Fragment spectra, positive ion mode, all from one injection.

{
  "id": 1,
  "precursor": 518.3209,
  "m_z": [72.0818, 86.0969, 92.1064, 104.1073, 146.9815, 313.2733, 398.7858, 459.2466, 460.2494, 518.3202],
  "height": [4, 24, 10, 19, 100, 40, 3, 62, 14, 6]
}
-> Small ions: 104.1073 C5H14NO+, 86.0969 C5H12N+. Commonly read as 104.1073 (choline), 86.0969 (leucine or isoleucine immonium), though other structures fit. Formula: undetermined. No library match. Eluted at 18.2 min.

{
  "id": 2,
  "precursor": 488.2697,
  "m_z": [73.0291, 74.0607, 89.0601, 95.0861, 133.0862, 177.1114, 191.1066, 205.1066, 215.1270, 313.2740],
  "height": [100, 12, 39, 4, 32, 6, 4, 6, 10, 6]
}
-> Small ions: 133.0862 C6H13O3+, 89.0601 C4H9O2+, 74.0607 C3H8NO+, 73.0291 C3H5O2+. Commonly read as 133.0862 (polyethylene glycol unit), 89.0601 (polyethylene glycol unit), though other structures fit. Formula: undetermined. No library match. Eluted at 18.2 min.

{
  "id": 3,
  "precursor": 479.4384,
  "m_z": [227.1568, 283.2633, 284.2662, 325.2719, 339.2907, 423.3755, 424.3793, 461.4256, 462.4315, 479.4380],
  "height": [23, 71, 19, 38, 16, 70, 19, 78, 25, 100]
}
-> Formula: undetermined. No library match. Eluted at 18.2 min.

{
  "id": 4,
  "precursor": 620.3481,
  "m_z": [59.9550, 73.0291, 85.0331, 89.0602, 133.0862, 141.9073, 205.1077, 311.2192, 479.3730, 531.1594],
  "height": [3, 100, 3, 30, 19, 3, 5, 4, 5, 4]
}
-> Small ions: 133.0862 C6H13O3+, 89.0602 C4H9O2+, 73.0291 C3H5O2+. Commonly read as 133.0862 (polyethylene glycol unit), 89.0602 (polyethylene glycol unit), though other structures fit. Formula: undetermined. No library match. Eluted at 18.2 min.

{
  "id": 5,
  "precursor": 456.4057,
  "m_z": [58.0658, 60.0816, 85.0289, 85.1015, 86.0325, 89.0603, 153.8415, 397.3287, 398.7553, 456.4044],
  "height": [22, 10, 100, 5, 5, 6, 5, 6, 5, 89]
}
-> Small ions: 89.0603 C4H9O2+, 85.1015 C6H13+, 85.0289 C4H5O2+, 58.0658 C3H8N+. Commonly read as 85.0289 (the acylcarnitine marker), though other structures fit. Formula: undetermined. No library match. Eluted at 18.2 min.

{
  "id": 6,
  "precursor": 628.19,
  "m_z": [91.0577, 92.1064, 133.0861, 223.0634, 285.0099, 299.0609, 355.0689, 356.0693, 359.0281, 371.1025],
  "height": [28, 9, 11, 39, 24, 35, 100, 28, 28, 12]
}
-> Reads as siloxane background ion. Estimated probability 0.95. Eluted at 18.3 min.

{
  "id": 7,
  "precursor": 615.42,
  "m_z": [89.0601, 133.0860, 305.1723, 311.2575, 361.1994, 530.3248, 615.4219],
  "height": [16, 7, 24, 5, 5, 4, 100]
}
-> Small ions: 133.0860 C6H13O3+, 89.0601 C4H9O2+. Commonly read as 133.0860 (polyethylene glycol unit), 89.0601 (polyethylene glycol unit), though other structures fit. Formula: undetermined. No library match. Eluted at 18.3 min.

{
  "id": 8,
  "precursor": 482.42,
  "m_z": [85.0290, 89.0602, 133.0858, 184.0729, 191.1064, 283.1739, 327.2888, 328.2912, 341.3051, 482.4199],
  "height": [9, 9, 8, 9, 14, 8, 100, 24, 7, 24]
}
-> Small ions: 89.0602 C4H9O2+, 85.0290 C4H5O2+. Formula: undetermined. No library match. Eluted at 18.3 min.

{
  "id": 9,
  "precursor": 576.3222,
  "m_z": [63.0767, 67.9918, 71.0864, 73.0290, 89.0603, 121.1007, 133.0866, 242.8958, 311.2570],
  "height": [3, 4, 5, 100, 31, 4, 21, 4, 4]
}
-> Small ions: 133.0866 C6H13O3+, 89.0603 C4H9O2+, 73.0290 C3H5O2+. Commonly read as 133.0866 (polyethylene glycol unit), 89.0603 (polyethylene glycol unit), though other structures fit. Formula: undetermined. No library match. Eluted at 18.3 min.

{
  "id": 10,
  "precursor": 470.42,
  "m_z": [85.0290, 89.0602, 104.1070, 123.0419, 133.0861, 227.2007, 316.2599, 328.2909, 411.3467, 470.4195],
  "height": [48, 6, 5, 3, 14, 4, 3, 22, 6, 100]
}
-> Small ions: 133.0861 C6H13O3+, 104.1070 C5H14NO+, 89.0602 C4H9O2+, 85.0290 C4H5O2+. Commonly read as 133.0861 (polyethylene glycol unit), though other structures fit. Formula: undetermined. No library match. Eluted at 18.4 min.

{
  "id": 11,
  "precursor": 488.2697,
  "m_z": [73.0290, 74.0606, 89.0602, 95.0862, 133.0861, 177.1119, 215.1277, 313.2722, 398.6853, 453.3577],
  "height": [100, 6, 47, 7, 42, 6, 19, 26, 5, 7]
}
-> Small ions: 133.0861 C6H13O3+, 95.0862 C7H11+, 89.0602 C4H9O2+, 74.0606 C3H8NO+, 73.0290 C3H5O2+. Commonly read as 133.0861 (polyethylene glycol unit), 89.0602 (polyethylene glycol unit), though other structures fit. Formula: undetermined. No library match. Eluted at 18.4 min.

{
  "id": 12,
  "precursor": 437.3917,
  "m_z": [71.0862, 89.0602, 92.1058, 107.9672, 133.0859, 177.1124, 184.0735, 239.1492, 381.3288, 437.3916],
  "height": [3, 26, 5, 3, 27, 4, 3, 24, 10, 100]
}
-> Small ions: 133.0859 C6H13O3+, 89.0602 C4H9O2+, 71.0862 C5H11+. Commonly read as 133.0859 (polyethylene glycol unit), 89.0602 (polyethylene glycol unit), though other structures fit. Formula: undetermined. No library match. Eluted at 18.4 min.

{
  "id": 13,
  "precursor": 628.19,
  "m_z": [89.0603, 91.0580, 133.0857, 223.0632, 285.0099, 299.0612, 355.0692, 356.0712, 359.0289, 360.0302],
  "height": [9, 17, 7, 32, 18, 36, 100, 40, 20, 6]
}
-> Reads as siloxane background ion. Estimated probability 0.95. Eluted at 18.5 min.

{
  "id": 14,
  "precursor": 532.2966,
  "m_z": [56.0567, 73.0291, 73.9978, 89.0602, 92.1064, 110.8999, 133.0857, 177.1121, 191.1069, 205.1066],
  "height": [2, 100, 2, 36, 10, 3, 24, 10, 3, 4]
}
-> Small ions: 89.0602 C4H9O2+, 73.0291 C3H5O2+. Commonly read as 89.0602 (polyethylene glycol unit), though other structures fit. Formula: undetermined. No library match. Eluted at 18.5 min.

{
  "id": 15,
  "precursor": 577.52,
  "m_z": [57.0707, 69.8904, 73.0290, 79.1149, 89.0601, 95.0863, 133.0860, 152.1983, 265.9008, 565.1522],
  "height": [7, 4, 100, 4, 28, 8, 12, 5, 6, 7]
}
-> Small ions: 133.0860 C6H13O3+, 95.0863 C7H11+, 89.0601 C4H9O2+, 73.0290 C3H5O2+. Commonly read as 89.0601 (polyethylene glycol unit), though other structures fit. Formula: undetermined. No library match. Eluted at 18.5 min.

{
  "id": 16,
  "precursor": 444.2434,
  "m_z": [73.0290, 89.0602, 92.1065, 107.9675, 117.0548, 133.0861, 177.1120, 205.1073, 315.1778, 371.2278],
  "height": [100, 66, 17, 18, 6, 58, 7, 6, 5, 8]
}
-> Small ions: 133.0861 C6H13O3+, 117.0548 C5H9O3+, 89.0602 C4H9O2+, 73.0290 C3H5O2+. Commonly read as 133.0861 (polyethylene glycol unit), 89.0602 (polyethylene glycol unit), though other structures fit. Formula: undetermined. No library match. Eluted at 18.6 min.

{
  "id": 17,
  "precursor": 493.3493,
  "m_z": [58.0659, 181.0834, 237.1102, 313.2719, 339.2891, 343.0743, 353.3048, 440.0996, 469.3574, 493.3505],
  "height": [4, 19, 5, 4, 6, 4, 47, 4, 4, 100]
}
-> Formula: undetermined. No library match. Eluted at 18.6 min.

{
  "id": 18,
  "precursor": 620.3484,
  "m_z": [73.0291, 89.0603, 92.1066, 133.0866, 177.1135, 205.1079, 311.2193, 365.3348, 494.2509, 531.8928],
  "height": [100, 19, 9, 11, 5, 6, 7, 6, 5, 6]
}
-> Small ions: 133.0866 C6H13O3+, 89.0603 C4H9O2+, 73.0291 C3H5O2+. Commonly read as 89.0603 (polyethylene glycol unit), though other structures fit. Formula: undetermined. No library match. Eluted at 18.6 min.

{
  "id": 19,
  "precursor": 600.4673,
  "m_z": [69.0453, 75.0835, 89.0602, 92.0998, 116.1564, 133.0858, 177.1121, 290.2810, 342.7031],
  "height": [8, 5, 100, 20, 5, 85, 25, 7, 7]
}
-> Small ions: 133.0858 C6H13O3+, 89.0602 C4H9O2+, 69.0453 C3H5N2+. Commonly read as 133.0858 (polyethylene glycol unit), 89.0602 (polyethylene glycol unit), though other structures fit. Formula: undetermined. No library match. Eluted at 18.7 min.

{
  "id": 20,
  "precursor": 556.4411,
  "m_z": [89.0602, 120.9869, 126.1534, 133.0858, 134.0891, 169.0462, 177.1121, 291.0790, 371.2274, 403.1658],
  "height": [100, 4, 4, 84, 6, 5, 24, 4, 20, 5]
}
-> Small ions: 133.0858 C6H13O3+, 89.0602 C4H9O2+. Commonly read as 133.0858 (polyethylene glycol unit), 89.0602 (polyethylene glycol unit), though other structures fit. Formula: undetermined. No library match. Eluted at 18.8 min.

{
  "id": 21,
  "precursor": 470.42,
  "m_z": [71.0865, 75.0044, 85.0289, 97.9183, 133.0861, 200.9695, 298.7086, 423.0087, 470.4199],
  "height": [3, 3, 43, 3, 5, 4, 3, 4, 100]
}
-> Small ions: 133.0861 C6H13O3+, 85.0289 C4H5O2+. Formula: undetermined. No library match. Eluted at 18.8 min.

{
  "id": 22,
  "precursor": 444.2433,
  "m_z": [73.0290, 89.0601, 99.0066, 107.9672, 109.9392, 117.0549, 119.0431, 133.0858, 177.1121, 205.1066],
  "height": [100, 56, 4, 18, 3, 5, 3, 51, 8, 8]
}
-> Small ions: 117.0549 C5H9O3+, 89.0601 C4H9O2+, 73.0290 C3H5O2+. Commonly read as 89.0601 (polyethylene glycol unit), though other structures fit. Formula: undetermined. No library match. Eluted at 18.8 min.

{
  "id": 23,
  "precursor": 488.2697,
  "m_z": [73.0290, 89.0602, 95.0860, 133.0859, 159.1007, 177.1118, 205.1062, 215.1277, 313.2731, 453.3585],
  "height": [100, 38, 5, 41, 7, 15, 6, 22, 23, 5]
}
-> Small ions: 133.0859 C6H13O3+, 95.0860 C7H11+, 89.0602 C4H9O2+, 73.0290 C3H5O2+. Commonly read as 133.0859 (polyethylene glycol unit), 89.0602 (polyethylene glycol unit), though other structures fit. Formula: undetermined. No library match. Eluted at 18.8 min.

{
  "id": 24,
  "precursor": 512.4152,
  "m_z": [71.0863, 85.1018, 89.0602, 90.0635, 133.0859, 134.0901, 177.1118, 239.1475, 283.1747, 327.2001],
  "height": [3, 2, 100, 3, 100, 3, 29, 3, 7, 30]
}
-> Small ions: 133.0859 C6H13O3+, 89.0602 C4H9O2+. Commonly read as 133.0859 (polyethylene glycol unit), 89.0602 (polyethylene glycol unit), though other structures fit. Formula: undetermined. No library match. Eluted at 18.9 min.

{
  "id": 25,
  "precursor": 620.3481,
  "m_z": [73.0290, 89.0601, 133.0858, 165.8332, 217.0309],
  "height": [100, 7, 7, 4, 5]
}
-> Small ions: 89.0601 C4H9O2+, 73.0290 C3H5O2+. Formula: undetermined. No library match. Eluted at 18.9 min.

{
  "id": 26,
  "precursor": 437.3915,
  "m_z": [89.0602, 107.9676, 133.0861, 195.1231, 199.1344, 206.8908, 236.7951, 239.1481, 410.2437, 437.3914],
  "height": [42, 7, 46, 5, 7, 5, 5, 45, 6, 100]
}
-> Small ions: 133.0861 C6H13O3+, 89.0602 C4H9O2+. Commonly read as 133.0861 (polyethylene glycol unit), 89.0602 (polyethylene glycol unit), though other structures fit. Formula: undetermined. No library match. Eluted at 18.9 min.

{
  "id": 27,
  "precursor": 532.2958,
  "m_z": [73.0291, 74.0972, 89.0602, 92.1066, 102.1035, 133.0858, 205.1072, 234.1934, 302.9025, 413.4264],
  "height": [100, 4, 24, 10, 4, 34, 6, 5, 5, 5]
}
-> Small ions: 133.0858 C6H13O3+, 89.0602 C4H9O2+, 73.0291 C3H5O2+. Commonly read as 133.0858 (polyethylene glycol unit), 89.0602 (polyethylene glycol unit), though other structures fit. Formula: undetermined. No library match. Eluted at 18.9 min.

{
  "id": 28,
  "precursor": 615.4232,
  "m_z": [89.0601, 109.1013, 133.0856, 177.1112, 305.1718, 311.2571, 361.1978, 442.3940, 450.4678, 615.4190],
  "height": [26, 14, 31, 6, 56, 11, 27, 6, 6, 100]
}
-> Small ions: 109.1013 C8H13+, 89.0601 C4H9O2+. Commonly read as 89.0601 (polyethylene glycol unit), though other structures fit. Formula: undetermined. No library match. Eluted at 18.9 min.

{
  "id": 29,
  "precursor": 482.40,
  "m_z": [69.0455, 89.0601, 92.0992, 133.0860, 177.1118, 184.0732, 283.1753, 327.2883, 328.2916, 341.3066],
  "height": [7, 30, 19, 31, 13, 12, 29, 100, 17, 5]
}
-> Small ions: 133.0860 C6H13O3+, 89.0601 C4H9O2+. Commonly read as 133.0860 (polyethylene glycol unit), 89.0601 (polyethylene glycol unit), though other structures fit. Formula: undetermined. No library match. Eluted at 18.9 min.

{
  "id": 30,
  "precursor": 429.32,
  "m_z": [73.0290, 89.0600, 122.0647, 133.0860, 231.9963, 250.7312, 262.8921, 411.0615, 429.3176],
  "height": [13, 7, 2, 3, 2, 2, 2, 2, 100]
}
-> Small ions: 133.0860 C6H13O3+, 89.0600 C4H9O2+, 73.0290 C3H5O2+. Commonly read as 133.0860 (polyethylene glycol unit), 89.0600 (polyethylene glycol unit), though other structures fit. Formula: undetermined. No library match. Eluted at 19.0 min.

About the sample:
Organism: Theonella swinhoei
MS platform: Q Exactive
Preparation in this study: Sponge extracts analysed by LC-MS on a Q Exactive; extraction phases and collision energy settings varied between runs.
Material: sponge tissue
Data set: Theonella swinhoei (white chemotype)
